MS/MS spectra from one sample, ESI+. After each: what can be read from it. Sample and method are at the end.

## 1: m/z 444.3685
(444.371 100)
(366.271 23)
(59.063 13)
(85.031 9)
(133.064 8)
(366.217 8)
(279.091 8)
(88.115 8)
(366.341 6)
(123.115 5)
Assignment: Tentative composition C25H50NO5+. Another ion of the same compound would help confirm this. RT = 1.6 min

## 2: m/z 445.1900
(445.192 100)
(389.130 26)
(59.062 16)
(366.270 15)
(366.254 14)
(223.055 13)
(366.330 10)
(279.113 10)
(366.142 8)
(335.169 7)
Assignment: No annotation. RT = 1.6 min

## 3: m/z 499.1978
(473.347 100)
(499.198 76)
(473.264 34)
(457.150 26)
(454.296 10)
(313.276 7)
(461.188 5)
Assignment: Tentative composition C27H31O9+. Possibly formed in the source. Some main peaks are unassigned, so the spectrum may be mixed. RT = 1.6 min

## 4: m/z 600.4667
(600.470 100) (C30H66NO10+ (precursor))
(415.256 25) (C18H39O10+)
(591.345 12)
(133.086 9) (C6H13O3+)
(499.199 7)
(533.296 6)
(583.446 5)
(177.112 5) (C8H17O4+)
(550.316 5)
(473.348 5)
Assignment: Tentatively Polidocanol, CCCCCCCCCCCCOCCOCCOCCOCCOCCOCCOCCOCCOCCO or a related isomer (C30H62O10, [M+NH4]+). Estimated probability 0.56. RT = 1.6 min.
Chance of each structure for C30H62O10 [M+NH4]+: Polidocanol, CCCCCCCCCCCCOCCOCCOCCOCCOCCOCCOCCOCCOCCO 56% | something else 44%

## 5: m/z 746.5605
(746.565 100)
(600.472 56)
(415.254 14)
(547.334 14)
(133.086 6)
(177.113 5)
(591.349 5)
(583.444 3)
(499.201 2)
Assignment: Likely formula C37H76O13 ([M+NH4]+, ion C37H80NO13+). RT = 1.6 min

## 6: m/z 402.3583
(314.342 100) (C20H44NO+)
(402.356 33) (C23H48NO4+ (precursor))
(283.262 22) (C18H35O2+)
(149.023 8)
Assignment: Tentative composition C23H48NO4+. Estimated probability 0.54. RT = 1.7 min

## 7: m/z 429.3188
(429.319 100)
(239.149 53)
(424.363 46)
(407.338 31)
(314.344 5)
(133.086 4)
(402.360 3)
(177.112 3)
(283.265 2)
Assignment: The ion is C22H46NaO6+. Another ion of the same compound would help confirm this. RT = 1.7 min

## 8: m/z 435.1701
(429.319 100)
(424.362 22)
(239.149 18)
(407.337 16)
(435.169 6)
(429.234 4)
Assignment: Tentative composition C19H33O7P2+. A better scan would help confirm this. Some main peaks are unassigned, so the spectrum may be mixed. RT = 1.7 min

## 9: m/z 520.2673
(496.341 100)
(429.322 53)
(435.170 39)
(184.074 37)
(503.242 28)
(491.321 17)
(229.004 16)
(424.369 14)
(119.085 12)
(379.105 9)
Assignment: Neutral losses: NH3 to 503.242. Fragments with one fitting formula: 119.085 C9H11+. RT = 1.7 min

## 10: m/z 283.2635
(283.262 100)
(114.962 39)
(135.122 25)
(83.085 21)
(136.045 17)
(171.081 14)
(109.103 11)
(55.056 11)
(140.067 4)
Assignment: Tentative composition C18H35O2+. RT = 1.7 min

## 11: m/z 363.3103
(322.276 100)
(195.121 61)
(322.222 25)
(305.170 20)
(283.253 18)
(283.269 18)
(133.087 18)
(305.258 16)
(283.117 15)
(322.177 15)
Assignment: Tentative composition C20H43O5+. A better scan would help confirm this. Some main peaks are unassigned, so the spectrum may be mixed. RT = 1.7 min

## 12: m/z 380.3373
(195.123 100) (C8H19O5+)
(363.311 54) (C20H43O5+)
(380.337 27) (C20H46NO5+ (precursor))
(133.086 21)
(89.061 11)
(177.112 6)
(102.128 6)
(151.097 4) (C6H15O4+)
Assignment: Likely 3,6,9,12-Tetraoxatetracosan-1-ol, CCCCCCCCCCCCOCCOCCOCCOCCO or a close isomer (C20H42O5, [M+NH4]+). Estimated probability 0.79. RT = 1.7 min.
Chance of each structure for C20H42O5 [M+NH4]+: 3,6,9,12-Tetraoxatetracosan-1-ol, CCCCCCCCCCCCOCCOCCOCCOCCO 79% | 2-[2-[2-[2-(3-methylundecoxy)ethoxy]ethoxy]ethoxy]ethanol, CCCCCCCCC(C)CCOCCOCCOCCOCCO 4% | something else 17%

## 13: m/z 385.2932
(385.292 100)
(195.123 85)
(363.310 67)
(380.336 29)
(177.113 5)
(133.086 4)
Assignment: Likely 3,6,9,12-Tetraoxatetracosan-1-ol, CCCCCCCCCCCCOCCOCCOCCOCCO or a close isomer (C20H42O5, [M+Na]+). RT = 1.7 min

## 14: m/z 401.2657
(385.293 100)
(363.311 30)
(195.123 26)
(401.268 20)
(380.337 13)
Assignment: Tentative composition C20H42KO5+. Another ion of the same compound would help confirm this. Some main peaks are unassigned, so the spectrum may be mixed. RT = 1.7 min

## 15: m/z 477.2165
(435.170 100) (C19H33O7P2+)
(229.003 69) (C5H11O6P2+)
(477.217 61) (C22H39O7P2+ (precursor))
(385.293 36)
(183.041 32)
(426.361 30)
(165.031 18) (C5H10O4P+)
(379.108 14) (C15H25O7P2+)
(401.269 14)
(363.311 11)
Assignment: Tentative composition C22H39O7P2+. Estimated probability 0.74. RT = 1.7 min

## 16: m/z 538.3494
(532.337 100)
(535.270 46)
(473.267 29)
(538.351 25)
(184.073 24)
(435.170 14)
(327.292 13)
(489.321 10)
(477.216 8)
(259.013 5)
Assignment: Tentative composition C26H53NO8P+. A better scan would help confirm this. Some main peaks are unassigned, so the spectrum may be mixed. RT = 1.8 min

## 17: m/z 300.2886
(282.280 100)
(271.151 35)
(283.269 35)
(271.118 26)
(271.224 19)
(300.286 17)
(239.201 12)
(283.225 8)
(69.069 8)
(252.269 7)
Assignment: Tentative composition C18H38NO2+. Some main peaks are unassigned, so the spectrum may be mixed. RT = 1.8 min

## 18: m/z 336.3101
(151.096 100) (C6H15O4+)
(319.286 17) (C18H39O4+)
(89.061 14)
(282.282 13)
(336.314 11) (C18H42NO4+ (precursor))
(133.086 8)
(283.264 6) (C18H35O2+)
Assignment: Likely Triethylene Glycol Monododecyl Ether, CCCCCCCCCCCCOCCOCCOCCO or a close isomer (C18H38O4, [M+NH4]+). Class: Organooxygen compounds. Estimated probability 0.78. RT = 1.8 min.
Chance of each structure for C18H38O4 [M+NH4]+: Triethylene Glycol Monododecyl Ether, CCCCCCCCCCCCOCCOCCOCCO 78% | 2-[2-[2-(10-methylundecoxy)ethoxy]ethoxy]ethanol, CC(C)CCCCCCCCCOCCOCCOCCO 3% | something else 19%

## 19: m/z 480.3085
(151.097 100) (C6H15O4+)
(319.285 52) (C18H39O4+)
(339.291 49) (C21H39O3+)
(336.315 44)
(377.176 26)
(282.276 23)
(377.318 22) (C21H46O3P+)
(462.300 15) (C23H45NO6P+)
(377.296 13)
(184.074 12) (C5H15NO4P+)
Assignment: Tentative composition C23H47NO7P+. Estimated probability 0.80. RT = 1.8 min

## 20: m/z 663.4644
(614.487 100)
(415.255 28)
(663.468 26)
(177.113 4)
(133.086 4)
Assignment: Tentative composition C33H68NaO11+. Another ion of the same compound would help confirm this. Some main peaks are unassigned, so the spectrum may be mixed. RT = 1.8 min

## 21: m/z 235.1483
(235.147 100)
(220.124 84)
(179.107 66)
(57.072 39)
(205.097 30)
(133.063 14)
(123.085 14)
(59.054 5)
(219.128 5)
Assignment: Tentative composition C18H19+. Possibly formed in the source. RT = 1.8 min

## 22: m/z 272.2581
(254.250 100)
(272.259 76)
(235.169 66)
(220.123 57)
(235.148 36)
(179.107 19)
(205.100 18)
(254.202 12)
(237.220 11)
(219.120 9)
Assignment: The ion is C16H34NO2+. Some main peaks are unassigned, so the spectrum may be mixed. RT = 1.8 min

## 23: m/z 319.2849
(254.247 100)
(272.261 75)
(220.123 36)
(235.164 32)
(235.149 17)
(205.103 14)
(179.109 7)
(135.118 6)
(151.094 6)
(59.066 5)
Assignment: Tentative composition C18H39O4+. Another ion of the same compound would help confirm this. Some main peaks are unassigned, so the spectrum may be mixed. RT = 1.8 min

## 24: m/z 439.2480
(235.147 100) (C18H19+)
(349.212 98)
(220.125 82) (C17H16+•)
(439.242 50)
(135.080 43) (C9H11O+)
(254.249 28)
(272.258 22)
(331.148 21)
(263.127 20) (C15H19O4+)
(331.212 19)
Assignment: Tentative composition C27H35O5+. Estimated probability 0.51. RT = 1.8 min

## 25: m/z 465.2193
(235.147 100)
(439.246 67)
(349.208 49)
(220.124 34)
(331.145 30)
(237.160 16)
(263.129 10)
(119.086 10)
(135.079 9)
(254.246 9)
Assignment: Fragments with one fitting formula: 119.086 C9H11+. RT = 1.8 min

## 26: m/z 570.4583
(570.458 100) (C29H64NO9+ (precursor))
(510.357 38)
(371.228 38) (C16H35O9+)
(133.086 10) (C6H13O3+)
(177.112 6) (C8H17O4+)
(184.073 6) (C9H12O4+•)
(553.430 6) (C29H61O9+)
(512.363 6)
(492.347 4)
(89.060 4) (C4H9O2+)
Assignment: Likely formula C29H60O9 ([M+NH4]+, ion C29H64NO9+). Estimated probability 0.88. RT = 1.8 min.
Chance of each structure for C29H60O9 [M+NH4]+: CCCCCCCCCCCC(C)OCCOCCOCCOCCOCCOCCOCCOCCO 23% | CCCCCCCCCCCCCOCCOCCOCCOCCOCCOCCOCCOCCO 6% | CCCCCCC(CCCCCC)OCCOCCOCCOCCOCCOCCOCCOCCO (in silico) 3% | something else 68%

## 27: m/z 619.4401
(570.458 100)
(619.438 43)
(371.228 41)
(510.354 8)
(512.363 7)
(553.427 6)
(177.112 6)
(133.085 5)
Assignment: Tentative composition C31H64NaO10+. Another ion of the same compound would help confirm this. Some main peaks are unassigned, so the spectrum may be mixed. RT = 1.8 min

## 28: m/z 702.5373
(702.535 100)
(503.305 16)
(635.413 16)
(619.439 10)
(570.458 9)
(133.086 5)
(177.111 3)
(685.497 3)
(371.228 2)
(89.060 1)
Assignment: Tentative composition C35H76NO12+. RT = 1.9 min

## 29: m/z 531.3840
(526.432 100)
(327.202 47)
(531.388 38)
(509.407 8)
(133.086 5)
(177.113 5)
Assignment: Tentative composition C27H56NaO8+. Another ion of the same compound would help confirm this. Some main peaks are unassigned, so the spectrum may be mixed. RT = 1.9 min

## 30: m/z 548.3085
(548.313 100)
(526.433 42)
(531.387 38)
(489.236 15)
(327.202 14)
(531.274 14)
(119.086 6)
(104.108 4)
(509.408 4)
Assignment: Neutral losses: C3H9N to 489.236. Fragments with one fitting formula: 119.086 C9H11+. RT = 1.9 min

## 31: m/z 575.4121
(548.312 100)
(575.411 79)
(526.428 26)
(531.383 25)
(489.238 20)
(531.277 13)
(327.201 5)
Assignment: The ion is C29H60NaO9+. Another ion of the same compound would help confirm this. Some main peaks are unassigned, so the spectrum may be mixed. RT = 1.9 min

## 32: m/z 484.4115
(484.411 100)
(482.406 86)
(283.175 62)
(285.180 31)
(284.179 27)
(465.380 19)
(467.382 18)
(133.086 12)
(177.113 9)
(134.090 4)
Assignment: Tentative composition C25H56NO7+. The selected precursor is its M+2 isotope peak. Estimated probability 0.71. RT = 2.0 min

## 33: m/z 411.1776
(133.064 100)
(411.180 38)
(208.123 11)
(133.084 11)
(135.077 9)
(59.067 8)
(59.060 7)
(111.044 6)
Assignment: Fragments with one fitting formula: 111.044 C6H7O2+, 59.060 C2H7N2+. RT = 2.0 min

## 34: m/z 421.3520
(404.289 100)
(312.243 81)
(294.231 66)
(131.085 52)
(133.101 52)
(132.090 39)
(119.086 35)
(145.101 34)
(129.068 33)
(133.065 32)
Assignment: Tentative composition C23H49O6+. A better scan would help confirm this. Some main peaks are unassigned, so the spectrum may be mixed. RT = 2.0 min

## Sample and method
Sample origin: Mus musculus
Run details: genotype: wild type; material: retinal tissue; time: 1 year old
Study: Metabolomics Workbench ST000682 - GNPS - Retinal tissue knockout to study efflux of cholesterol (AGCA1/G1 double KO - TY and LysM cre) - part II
Keywords: Metabolomics Workbench, ST000682, MS analysis
Accession: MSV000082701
